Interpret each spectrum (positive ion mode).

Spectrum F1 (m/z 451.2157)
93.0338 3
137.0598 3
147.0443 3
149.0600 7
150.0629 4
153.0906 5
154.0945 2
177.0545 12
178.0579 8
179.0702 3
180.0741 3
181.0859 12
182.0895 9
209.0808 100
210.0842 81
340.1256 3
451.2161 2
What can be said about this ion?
C23H32NO8+; most likely C23H28O8 as [M+NH4]+. No structure assigned. The selected precursor is its M+1 isotope peak. Eluted at 4.1 min.

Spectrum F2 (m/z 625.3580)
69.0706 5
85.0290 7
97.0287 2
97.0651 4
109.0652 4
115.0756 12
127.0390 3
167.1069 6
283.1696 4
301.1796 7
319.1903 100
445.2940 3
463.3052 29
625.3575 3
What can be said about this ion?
C33H53O11+; most likely C33H52O11 as [M+H]+. No structure assigned. Likely class: Steroids and steroid derivatives. Eluted at 4.1 min.
Assigned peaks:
  625.3575: C33H53O11+ precursor
  463.3052: C27H43O6+
  319.1903: C19H27O4+
  301.1796: C19H25O3+
  283.1696: C19H23O2+
  167.1069: C10H15O2+
  115.0756: C6H11O2+
  109.0652: C7H9O+
  97.0651: C6H9O+
  85.0290: C4H5O2+
  69.0706: C5H9+

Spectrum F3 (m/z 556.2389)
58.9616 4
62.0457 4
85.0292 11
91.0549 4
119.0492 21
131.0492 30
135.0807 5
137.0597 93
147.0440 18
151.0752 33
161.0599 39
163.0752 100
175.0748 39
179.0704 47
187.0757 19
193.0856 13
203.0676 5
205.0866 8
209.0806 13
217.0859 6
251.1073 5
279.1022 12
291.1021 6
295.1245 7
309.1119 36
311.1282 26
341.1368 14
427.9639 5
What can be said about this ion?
[M+NH4]+ of C26H34O12; a weak lead is COc1cc(C(OC2OC(CO)C(O)C(O)C2O)C(CO)Oc2ccc(C=CCO)cc2OC)ccc1O or something close to it. Eluted at 4.1 min.
Candidates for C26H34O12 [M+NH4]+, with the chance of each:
  Citrusin A, COc1cc(C=CCO)ccc1OC(CO)C(O)c1ccc(OC2OC(CO)C(O)C(O)C2O)c(OC)c1, p=0.30
  COc1ccc(C(OC2OC(CO)C(O)C(O)C2O)C(CO)Oc2ccc(C=CCO)cc2OC)cc1O, p=0.13
  COc1cc(C(OC2OC(CO)C(O)C(O)C2O)C(CO)Oc2ccc(C=CCO)cc2OC)ccc1O, p=0.11
  COc1cc(C(O)C(CO)Oc2ccc(C=CCOC3OC(CO)C(O)C(O)C3O)cc2OC)ccc1O, p=0.07
  COc1cc(C(O)C(COC2OC(CO)C(O)C(O)C2O)Oc2ccc(C=CCO)cc2OC)ccc1O, p=0.07
  not listed, p=0.32
Assigned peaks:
  291.1021: C19H15O3+
  279.1022: C18H15O3+
  251.1073: C17H15O2+
  217.0859: C13H13O3+
  209.0806: C11H13O4+
  205.0866: C12H13O3+
  193.0856: C11H13O3+
  187.0757: C12H11O2+
  179.0704: C10H11O3+
  175.0748: C11H11O2+
  163.0752: C10H11O2+
  161.0599: C10H9O2+
  151.0752: C9H11O2+
  147.0440: C9H7O2+
  137.0597: C8H9O2+
  135.0807: C9H11O+
  131.0492: C9H7O+
  119.0492: C8H7O+
  91.0549: C7H7+
  85.0292: C4H5O2+

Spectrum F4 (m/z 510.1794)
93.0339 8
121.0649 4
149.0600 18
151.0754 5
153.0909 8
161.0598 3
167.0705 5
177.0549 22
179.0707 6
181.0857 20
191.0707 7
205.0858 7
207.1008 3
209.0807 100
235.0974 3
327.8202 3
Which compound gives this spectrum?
Tentative composition C24H32NO9S+. Eluted at 4.1 min.
Assigned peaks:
  209.0807: C11H13O4+
  205.0858: C12H13O3+
  191.0707: C11H11O3+
  181.0857: C10H13O3+
  179.0707: C10H11O3+
  177.0549: C10H9O3+
  167.0705: C9H11O3+
  153.0909: C9H13O2+
  151.0754: C9H11O2+
  149.0600: C9H9O2+
  121.0649: C8H9O+
  93.0339: C6H5O+

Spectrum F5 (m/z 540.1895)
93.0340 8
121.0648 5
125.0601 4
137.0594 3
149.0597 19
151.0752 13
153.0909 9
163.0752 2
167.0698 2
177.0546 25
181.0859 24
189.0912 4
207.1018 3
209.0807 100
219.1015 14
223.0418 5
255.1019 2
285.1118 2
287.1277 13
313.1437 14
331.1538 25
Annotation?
Low-mass fragments fit 93.0340 C6H5O+. Ranked ion formulas (unconfirmed): C21H34NO15+ (score 0.44, explains 100%). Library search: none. Eluted at 4.1 min.

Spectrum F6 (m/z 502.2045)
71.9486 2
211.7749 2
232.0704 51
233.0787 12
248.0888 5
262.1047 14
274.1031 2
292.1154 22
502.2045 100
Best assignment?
C24H33NNaO9+; most likely C24H33NO9 as [M+Na]+. No structure assigned. Eluted at 4.1 min.
Candidates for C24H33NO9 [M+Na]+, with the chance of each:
  COc1cc(C(NCCO)C(CO)Oc2c(OC)cc(C=CCO)cc2OC)cc(OC)c1O (in silico), p=0.20
  not listed, p=0.80
Assigned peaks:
  502.2045: C24H33NNaO9+ precursor
  292.1154: C13H19NNaO5+
  262.1047: C12H17NNaO4+
  248.0888: C11H15NNaO4+
  233.0787: C11H14NaO4+
  232.0704: C11H13NaO4+•

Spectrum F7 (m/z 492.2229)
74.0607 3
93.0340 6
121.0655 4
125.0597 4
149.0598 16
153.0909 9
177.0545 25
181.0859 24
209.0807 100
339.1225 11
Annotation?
C25H34NO9+; most likely C25H30O9 as [M+NH4]+. No structure assigned. Eluted at 4.2 min.
Assigned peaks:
  209.0807: C11H13O4+
  181.0859: C10H13O3+
  177.0545: C10H9O3+
  153.0909: C9H13O2+
  149.0598: C9H9O2+
  125.0597: C7H9O2+
  121.0655: C8H9O+
  93.0340: C6H5O+

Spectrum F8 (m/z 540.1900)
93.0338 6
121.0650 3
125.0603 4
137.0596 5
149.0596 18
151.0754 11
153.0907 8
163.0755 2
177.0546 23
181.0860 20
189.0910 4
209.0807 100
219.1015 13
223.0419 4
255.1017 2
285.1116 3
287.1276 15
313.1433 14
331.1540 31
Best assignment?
Tentative composition C25H34NO10S+. Another ion of the same compound would help confirm this. Eluted at 4.2 min.
Assigned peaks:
  331.1540: C19H23O5+
  313.1433: C19H21O4+
  287.1276: C17H19O4+
  219.1015: C13H15O3+
  209.0807: C11H13O4+
  189.0910: C12H13O2+
  181.0860: C10H13O3+
  177.0546: C10H9O3+
  153.0907: C9H13O2+
  151.0754: C9H11O2+
  149.0596: C9H9O2+
  137.0596: C8H9O2+
  93.0338: C6H5O+

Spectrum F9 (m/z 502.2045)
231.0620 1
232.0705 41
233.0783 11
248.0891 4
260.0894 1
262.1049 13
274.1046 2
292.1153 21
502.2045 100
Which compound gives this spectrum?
C24H33NNaO9+; most likely C24H33NO9 as [M+Na]+. No structure assigned. Eluted at 4.2 min.
Candidates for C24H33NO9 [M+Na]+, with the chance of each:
  COc1cc(C(NCCO)C(CO)Oc2c(OC)cc(C=CCO)cc2OC)cc(OC)c1O (in silico), p=0.20
  not listed, p=0.80
Assigned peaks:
  502.2045: C24H33NNaO9+ precursor
  292.1153: C13H19NNaO5+
  274.1046: C13H17NNaO4+
  262.1049: C12H17NNaO4+
  248.0891: C11H15NNaO4+
  233.0783: C11H14NaO4+
  232.0705: C11H13NaO4+•

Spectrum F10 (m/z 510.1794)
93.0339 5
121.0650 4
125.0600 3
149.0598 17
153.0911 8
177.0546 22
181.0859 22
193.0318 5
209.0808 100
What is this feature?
Tentative composition C24H32NO9S+. A better scan would help confirm this. Eluted at 4.2 min.
Assigned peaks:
  209.0808: C11H13O4+
  193.0318: C10H9O2S+
  181.0859: C10H13O3+
  177.0546: C10H9O3+
  153.0911: C9H13O2+
  149.0598: C9H9O2+
  93.0339: C6H5O+

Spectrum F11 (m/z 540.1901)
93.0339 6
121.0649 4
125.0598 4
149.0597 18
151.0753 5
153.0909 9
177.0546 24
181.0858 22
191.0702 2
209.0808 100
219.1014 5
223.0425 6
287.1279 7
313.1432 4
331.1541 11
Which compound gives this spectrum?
Tentative composition C25H34NO10S+. Another ion of the same compound would help confirm this. Eluted at 4.2 min.
Assigned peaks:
  331.1541: C19H23O5+
  313.1432: C19H21O4+
  287.1279: C17H19O4+
  223.0425: C11H11O3S+
  219.1014: C13H15O3+
  209.0808: C11H13O4+
  181.0858: C10H13O3+
  177.0546: C10H9O3+
  153.0909: C9H13O2+
  151.0753: C9H11O2+
  149.0597: C9H9O2+
  121.0649: C8H9O+
  93.0339: C6H5O+

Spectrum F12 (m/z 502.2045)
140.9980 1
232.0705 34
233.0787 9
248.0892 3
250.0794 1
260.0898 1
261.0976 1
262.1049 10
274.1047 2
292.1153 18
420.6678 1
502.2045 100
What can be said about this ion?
C24H33NNaO9+; most likely C24H33NO9 as [M+Na]+. No structure assigned. Eluted at 4.2 min.
Candidates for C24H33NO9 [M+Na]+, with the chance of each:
  COc1cc(C(NCCO)C(CO)Oc2c(OC)cc(C=CCO)cc2OC)cc(OC)c1O (in silico), p=0.20
  not listed, p=0.80
Assigned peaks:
  502.2045: C24H33NNaO9+ precursor
  292.1153: C13H19NNaO5+
  274.1047: C13H17NNaO4+
  262.1049: C12H17NNaO4+
  248.0892: C11H15NNaO4+
  233.0787: C11H14NaO4+
  232.0705: C11H13NaO4+•

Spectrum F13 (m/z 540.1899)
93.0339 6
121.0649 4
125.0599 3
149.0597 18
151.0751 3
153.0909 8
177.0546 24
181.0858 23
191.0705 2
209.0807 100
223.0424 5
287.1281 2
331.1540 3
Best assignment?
Tentative composition C25H34NO10S+. Another ion of the same compound would help confirm this. Eluted at 4.2 min.
Assigned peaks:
  223.0424: C11H11O3S+
  209.0807: C11H13O4+
  181.0858: C10H13O3+
  177.0546: C10H9O3+
  153.0909: C9H13O2+
  149.0597: C9H9O2+
  93.0339: C6H5O+

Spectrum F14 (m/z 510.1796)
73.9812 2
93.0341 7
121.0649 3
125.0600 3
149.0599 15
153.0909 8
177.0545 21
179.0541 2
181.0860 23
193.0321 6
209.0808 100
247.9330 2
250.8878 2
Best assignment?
Tentative composition C24H32NO9S+. A better scan would help confirm this. Eluted at 4.2 min.
Assigned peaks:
  209.0808: C11H13O4+
  193.0321: C10H9O2S+
  181.0860: C10H13O3+
  177.0545: C10H9O3+
  153.0909: C9H13O2+
  149.0599: C9H9O2+
  93.0341: C6H5O+

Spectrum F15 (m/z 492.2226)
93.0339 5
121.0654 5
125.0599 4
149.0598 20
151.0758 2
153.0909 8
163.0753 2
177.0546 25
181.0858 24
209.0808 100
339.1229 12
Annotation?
C25H34NO9+; most likely C25H30O9 as [M+NH4]+. No structure assigned. Eluted at 4.2 min.
Assigned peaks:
  209.0808: C11H13O4+
  181.0858: C10H13O3+
  177.0546: C10H9O3+
  153.0909: C9H13O2+
  149.0598: C9H9O2+
  121.0654: C8H9O+
  93.0339: C6H5O+

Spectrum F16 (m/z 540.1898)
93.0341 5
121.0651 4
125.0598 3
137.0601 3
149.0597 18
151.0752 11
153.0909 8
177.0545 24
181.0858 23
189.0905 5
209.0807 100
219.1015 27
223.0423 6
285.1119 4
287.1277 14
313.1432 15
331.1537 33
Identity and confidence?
Tentative composition C25H34NO10S+. Another ion of the same compound would help confirm this. Eluted at 4.2 min.
Assigned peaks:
  331.1537: C19H23O5+
  313.1432: C19H21O4+
  287.1277: C17H19O4+
  223.0423: C11H11O3S+
  219.1015: C13H15O3+
  209.0807: C11H13O4+
  189.0905: C12H13O2+
  181.0858: C10H13O3+
  177.0545: C10H9O3+
  153.0909: C9H13O2+
  151.0752: C9H11O2+
  149.0597: C9H9O2+
  121.0651: C8H9O+
  93.0341: C6H5O+

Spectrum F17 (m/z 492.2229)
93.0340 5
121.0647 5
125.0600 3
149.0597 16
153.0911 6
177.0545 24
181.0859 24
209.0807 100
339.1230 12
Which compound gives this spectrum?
C25H34NO9+; most likely C25H30O9 as [M+NH4]+. No structure assigned. Eluted at 4.2 min.
Assigned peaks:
  209.0807: C11H13O4+
  181.0859: C10H13O3+
  177.0545: C10H9O3+
  153.0911: C9H13O2+
  149.0597: C9H9O2+
  121.0647: C8H9O+
  93.0340: C6H5O+

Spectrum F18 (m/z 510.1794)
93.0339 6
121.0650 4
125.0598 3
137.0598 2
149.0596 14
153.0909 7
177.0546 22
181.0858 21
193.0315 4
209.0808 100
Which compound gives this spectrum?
Tentative composition C24H32NO9S+. A better scan would help confirm this. Eluted at 4.2 min.
Assigned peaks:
  209.0808: C11H13O4+
  193.0315: C10H9O2S+
  181.0858: C10H13O3+
  177.0546: C10H9O3+
  153.0909: C9H13O2+
  149.0596: C9H9O2+
  93.0339: C6H5O+

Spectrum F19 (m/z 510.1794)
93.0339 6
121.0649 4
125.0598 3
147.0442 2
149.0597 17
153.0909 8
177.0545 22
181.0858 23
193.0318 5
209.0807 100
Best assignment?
Tentative composition C24H32NO9S+. A better scan would help confirm this. Eluted at 4.3 min.
Assigned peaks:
  209.0807: C11H13O4+
  193.0318: C10H9O2S+
  181.0858: C10H13O3+
  177.0545: C10H9O3+
  153.0909: C9H13O2+
  149.0597: C9H9O2+
  93.0339: C6H5O+

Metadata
Species: Clivia miniata
Instrument: Orbitrap Fusion
Run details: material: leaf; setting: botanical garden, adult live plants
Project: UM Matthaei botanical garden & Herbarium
Tags: Plant peptides
Repository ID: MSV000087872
